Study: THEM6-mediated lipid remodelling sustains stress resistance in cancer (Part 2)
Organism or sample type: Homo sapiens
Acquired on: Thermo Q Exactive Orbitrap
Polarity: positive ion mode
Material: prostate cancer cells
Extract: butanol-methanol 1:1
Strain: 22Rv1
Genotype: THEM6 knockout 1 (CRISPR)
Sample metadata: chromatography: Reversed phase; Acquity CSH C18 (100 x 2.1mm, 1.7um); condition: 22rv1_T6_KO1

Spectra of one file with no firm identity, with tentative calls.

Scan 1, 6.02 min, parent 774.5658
59.0494(485) "C3H7O+"
184.0735(9999) "C5H15NO4P+"
-> Likely the lipid PC 34:2;O (C42H80NO9P, [M+H]+). (p = 0.81)

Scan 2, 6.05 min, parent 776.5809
184.0736(9999) "C5H15NO4P+"
776.5851(625) "C42H83NO9P+ (precursor)"
-> Likely the lipid PC 34:1;O (C42H82NO9P, [M+H]+). (p = 0.74)

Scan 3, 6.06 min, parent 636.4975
184.0736(9999) "C5H15NO4P+"
-> Ion C34H71NO7P+, likely [M+H]+ of C34H70NO7P; structure open. (p = 0.84)

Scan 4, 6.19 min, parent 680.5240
184.0735(9999) "C5H15NO4P+"
-> Best ion formula, uncertain: C36H75NO8P+. (p = 0.84)

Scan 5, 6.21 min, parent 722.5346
184.0737(9999) "C5H15NO4P+"
526.7701(580)
722.5352(524) "C38H77NO9P+ (precursor)"
-> Tentatively the lipid PC O-30:1;O2 (C38H76NO9P, [M+H]+). (p = 0.82)

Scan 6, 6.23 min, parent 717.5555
184.0736(9999) "C5H15NO4P+"
-> Ion C39H78N2O7P+, likely [M+H]+ of C39H77N2O7P; structure open. (p = 0.80)

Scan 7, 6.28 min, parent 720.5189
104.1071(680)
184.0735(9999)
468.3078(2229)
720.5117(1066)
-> Candidate ion formulas, none certain: C38H75NO9P+, score 0.72. Top candidate: [M+H]+ of C38H74NO9P. Assuming C38H75NO9P+: peaks explained: 468.3078 C22H47NO7P+, 184.0735 C5H15NO4P+, 104.1071 C5H14NO+. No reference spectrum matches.

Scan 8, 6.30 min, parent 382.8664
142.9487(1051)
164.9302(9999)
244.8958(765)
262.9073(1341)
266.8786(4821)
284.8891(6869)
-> Likely inorganic or metal-containing ion. (p = 0.80)

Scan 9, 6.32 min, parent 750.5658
184.0735(9999) "C5H15NO4P+"
-> Ion C40H81NO9P+, likely [M+H]+ of C40H80NO9P; structure open. (p = 0.79)

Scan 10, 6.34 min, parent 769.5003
120.9663(6391)
238.9737(1315)
311.2588(7353) "C19H35O3+"
312.9468(1165)
339.2888(7182)
369.7760(1473)
431.2179(9999) "C19H37NaO7P+"
459.2492(8402) "C21H41NaO7P+"
701.5153(1361) "C39H74O8P+ (CHNaO2 lost)"
-> Best ion formula, uncertain: C40H75NaO10P+. (p = 0.69)

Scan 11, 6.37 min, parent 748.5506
184.0735(9999) "C5H15NO4P+"
-> Likely the lipid PS O-34:1 (C40H78NO9P, [M+H]+). (p = 0.72)

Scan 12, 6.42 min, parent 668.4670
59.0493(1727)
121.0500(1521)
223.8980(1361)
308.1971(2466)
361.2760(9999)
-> By mass alone: 121.0500 C4H9O4+, 59.0493 C3H7O+. Formula: undetermined. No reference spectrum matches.

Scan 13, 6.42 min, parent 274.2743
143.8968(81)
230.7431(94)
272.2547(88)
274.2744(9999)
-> Best ion formula, uncertain: C16H36NO2+.

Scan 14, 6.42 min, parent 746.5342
104.1070(403) "C5H14NO+"
184.0736(9999) "C5H15NO4P+"
494.3246(1369) "C24H49NO7P+"
-> Ion C40H77NO9P+, likely [M+H]+ of C40H76NO9P; structure open. Class: Glycerophospholipids. (p = 0.85)

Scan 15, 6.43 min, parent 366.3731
69.0701(965) "C5H9+"
71.0858(1103) "C5H11+"
83.0856(3747) "C6H11+"
95.0856(1445) "C7H11+"
97.1011(1200) "C7H13+"
104.0837(835)
109.1014(1352) "C8H13+"
111.1168(1228) "C8H15+"
114.0915(922) "C6H12NO+"
121.1017(1307) "C9H13+"
135.1173(1560) "C10H15+"
139.8664(782)
163.1481(1074) "C12H19+"
243.8132(862)
331.3365(1885) "C24H43+ (H2O + NH3 lost)"
343.7414(926)
349.3476(4824) "C24H45O+ (NH3 lost)"
366.3737(9999) "C24H48NO+ (precursor)"
-> Tentatively the lipid FA 24:1 amide (C24H47NO, [M+H]+). (p = 0.53)

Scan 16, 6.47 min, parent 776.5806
184.0737(9999) "C5H15NO4P+"
-> Tentatively the lipid PC 34:1;O (C42H82NO9P, [M+H]+). (p = 0.51)

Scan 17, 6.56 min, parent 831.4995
59.9889(493)
154.0713(445)
157.8782(458)
167.8581(462)
195.9915(505)
203.8807(483)
283.0195(9999) "C6H13NaO9P+"
487.5772(693)
514.9370(663)
544.1044(622)
549.4888(2462) "C35H65O4+"
572.4691(558)
831.4965(831) "C41H77NaO13P+ (precursor)"
-> Likely the lipid PI 32:1 (C41H77O13P, [M+Na]+). (p = 0.72)

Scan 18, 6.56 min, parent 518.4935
95.0860(468) "C7H11+"
262.2538(1350) "C18H32N+"
280.2643(2014) "C18H34NO+"
300.8625(466)
402.8123(677)
500.4839(9999) "C34H62NO+ (H2O lost)"
518.4946(4929) "C34H64NO2+ (precursor)"
-> Best ion formula, uncertain: C34H64NO2+. (p = 0.75)

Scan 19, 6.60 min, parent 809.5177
95.0855(516) "C7H11+"
184.0738(528)
251.0428(418)
549.4893(9999) "C35H65O4+"
751.2179(512)
-> Likely the lipid PI 32:1 (C41H77O13P, [M+H]+). (p = 0.72)

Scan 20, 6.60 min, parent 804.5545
91.3669(1588)
184.0735(9999) "C5H15NO4P+"
-> Ion C46H79NO8P+, likely [M+H]+ of C46H78NO8P; structure open. Class: Glycerophospholipids. This scan alone may not settle the call. (p = 0.82)

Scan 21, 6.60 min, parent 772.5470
57.0337(501) "C3H5O+"
87.9597(653)
184.0734(9999)
197.9128(630)
266.7202(574)
631.2560(803)
772.5455(1124) "C40H80NNaO9P+ (precursor)"
-> Best ion formula, uncertain: C40H80NNaO9P+. (p = 0.55)

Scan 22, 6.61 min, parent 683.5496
86.0962(450) "C5H12N+"
184.0736(9999) "C5H15NO4P+"
262.2529(729) "C18H32N+"
358.9739(427)
503.0717(443)
-> Ion C39H76N2O5P+, likely [M+H-H2O]+ of C39H77N2O6P; structure open. (p = 0.85)
